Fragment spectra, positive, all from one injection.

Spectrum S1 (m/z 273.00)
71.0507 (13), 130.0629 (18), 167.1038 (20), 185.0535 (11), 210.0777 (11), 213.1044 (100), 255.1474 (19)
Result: Reads as inorganic or metal-containing ion. This scan alone may not settle the call. Eluted at 174 s.

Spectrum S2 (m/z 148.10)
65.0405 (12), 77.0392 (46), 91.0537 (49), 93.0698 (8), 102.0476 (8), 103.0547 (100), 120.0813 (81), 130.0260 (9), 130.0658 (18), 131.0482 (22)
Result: Reads as inorganic or metal-containing ion. This scan alone may not settle the call. Eluted at 177 s.

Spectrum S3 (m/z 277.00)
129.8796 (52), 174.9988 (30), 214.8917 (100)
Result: Reads as inorganic or metal-containing ion. This scan alone may not settle the call. Eluted at 178 s.

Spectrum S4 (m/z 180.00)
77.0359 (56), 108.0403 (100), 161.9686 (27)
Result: Reads as inorganic or metal-containing ion. This scan alone may not settle the call. Eluted at 178 s.

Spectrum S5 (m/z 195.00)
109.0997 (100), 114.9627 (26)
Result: Reads as inorganic or metal-containing ion. This scan alone may not settle the call. Eluted at 178 s.

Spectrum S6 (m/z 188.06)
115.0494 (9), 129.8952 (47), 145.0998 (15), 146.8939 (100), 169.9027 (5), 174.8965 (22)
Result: Reads as inorganic or metal-containing ion. Eluted at 179 s.

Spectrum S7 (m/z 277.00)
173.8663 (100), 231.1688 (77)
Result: Reads as inorganic or metal-containing ion. This scan alone may not settle the call. Eluted at 180 s.

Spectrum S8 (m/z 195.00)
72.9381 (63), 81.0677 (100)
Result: Reads as inorganic or metal-containing ion. This scan alone may not settle the call. Eluted at 181 s.

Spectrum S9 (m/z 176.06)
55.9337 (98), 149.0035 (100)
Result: Reads as inorganic or metal-containing ion. This scan alone may not settle the call. Eluted at 182 s.

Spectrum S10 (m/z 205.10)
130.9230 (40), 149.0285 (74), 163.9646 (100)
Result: Reads as inorganic or metal-containing ion. This scan alone may not settle the call. Eluted at 183 s.

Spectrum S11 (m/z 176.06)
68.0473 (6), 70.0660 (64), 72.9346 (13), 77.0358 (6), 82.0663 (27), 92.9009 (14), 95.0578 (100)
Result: Reads as inorganic or metal-containing ion. This scan alone may not settle the call. Eluted at 187 s.

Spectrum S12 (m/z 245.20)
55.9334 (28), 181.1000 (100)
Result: Reads as inorganic or metal-containing ion. This scan alone may not settle the call. Eluted at 189 s.

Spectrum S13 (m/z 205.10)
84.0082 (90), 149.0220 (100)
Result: Reads as inorganic or metal-containing ion. This scan alone may not settle the call. Eluted at 191 s.

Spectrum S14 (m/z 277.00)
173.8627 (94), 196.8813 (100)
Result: Reads as inorganic or metal-containing ion. This scan alone may not settle the call. Eluted at 191 s.

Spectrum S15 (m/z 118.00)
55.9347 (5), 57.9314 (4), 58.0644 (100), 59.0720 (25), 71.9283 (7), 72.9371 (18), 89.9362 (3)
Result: Reads as inorganic or metal-containing ion. This scan alone may not settle the call. Eluted at 193 s.

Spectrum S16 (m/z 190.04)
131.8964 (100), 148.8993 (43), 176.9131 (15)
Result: Reads as inorganic or metal-containing ion. This scan alone may not settle the call. Eluted at 195 s.

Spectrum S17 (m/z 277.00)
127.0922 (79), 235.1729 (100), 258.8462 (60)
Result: Reads as inorganic or metal-containing ion. This scan alone may not settle the call. Eluted at 196 s.

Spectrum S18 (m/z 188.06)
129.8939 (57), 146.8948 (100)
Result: Reads as inorganic or metal-containing ion. Eluted at 197 s.

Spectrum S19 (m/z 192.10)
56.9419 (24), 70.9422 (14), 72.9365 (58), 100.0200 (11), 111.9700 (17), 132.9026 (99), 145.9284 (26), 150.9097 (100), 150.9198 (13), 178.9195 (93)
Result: Reads as inorganic or metal-containing ion. The spectrum may be mixed. Eluted at 198 s.

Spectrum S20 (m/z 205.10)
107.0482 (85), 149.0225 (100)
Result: Reads as inorganic or metal-containing ion. This scan alone may not settle the call. Eluted at 198 s.

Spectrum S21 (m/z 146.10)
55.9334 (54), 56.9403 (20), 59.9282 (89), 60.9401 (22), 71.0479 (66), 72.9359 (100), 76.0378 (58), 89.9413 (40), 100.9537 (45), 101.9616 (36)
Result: Reads as inorganic or metal-containing ion. This scan alone may not settle the call. Eluted at 201 s.

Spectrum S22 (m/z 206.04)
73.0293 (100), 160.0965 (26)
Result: Reads as siloxane background ion. This scan alone may not settle the call. Eluted at 203 s.

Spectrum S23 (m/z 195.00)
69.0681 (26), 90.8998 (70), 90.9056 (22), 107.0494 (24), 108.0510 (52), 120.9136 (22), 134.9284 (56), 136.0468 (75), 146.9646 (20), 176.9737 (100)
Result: Reads as inorganic or metal-containing ion. This scan alone may not settle the call. Eluted at 207 s.

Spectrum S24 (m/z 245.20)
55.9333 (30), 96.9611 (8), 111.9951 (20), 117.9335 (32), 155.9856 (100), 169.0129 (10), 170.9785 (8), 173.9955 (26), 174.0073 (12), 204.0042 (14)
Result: Reads as inorganic or metal-containing ion. This scan alone may not settle the call. Eluted at 207 s.

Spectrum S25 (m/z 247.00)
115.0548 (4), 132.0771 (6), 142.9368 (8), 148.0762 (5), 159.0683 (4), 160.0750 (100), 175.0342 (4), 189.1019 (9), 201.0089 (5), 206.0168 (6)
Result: Reads as inorganic or metal-containing ion. This scan alone may not settle the call. Eluted at 207 s.

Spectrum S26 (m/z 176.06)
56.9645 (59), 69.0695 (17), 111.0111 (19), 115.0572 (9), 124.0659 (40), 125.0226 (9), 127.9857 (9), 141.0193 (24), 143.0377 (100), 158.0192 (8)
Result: Probably not a sample metabolite as such: calcium adduct ion, CaC8H12N2+. Eluted at 208 s.

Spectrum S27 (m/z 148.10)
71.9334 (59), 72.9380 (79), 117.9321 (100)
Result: Reads as inorganic or metal-containing ion. This scan alone may not settle the call. Eluted at 208 s.

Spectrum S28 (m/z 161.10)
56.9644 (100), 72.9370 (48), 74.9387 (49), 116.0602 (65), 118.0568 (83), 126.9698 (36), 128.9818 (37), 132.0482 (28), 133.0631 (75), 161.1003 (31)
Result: Reads as inorganic or metal-containing ion. This scan alone may not settle the call. Eluted at 209 s.

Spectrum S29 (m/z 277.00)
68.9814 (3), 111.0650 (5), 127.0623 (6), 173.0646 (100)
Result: Reads as inorganic or metal-containing ion. This scan alone may not settle the call. Eluted at 209 s.

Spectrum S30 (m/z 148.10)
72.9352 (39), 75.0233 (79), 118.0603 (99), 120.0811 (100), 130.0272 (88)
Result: Reads as inorganic or metal-containing ion. This scan alone may not settle the call. Eluted at 211 s.

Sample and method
Sample origin: Mus musculus
MS platform: ABI Sciex 5600 TripleTOF
Treatment: none (chow diet)
Genotype: Ahr knockout (Ahr-/-)
Material: serum
This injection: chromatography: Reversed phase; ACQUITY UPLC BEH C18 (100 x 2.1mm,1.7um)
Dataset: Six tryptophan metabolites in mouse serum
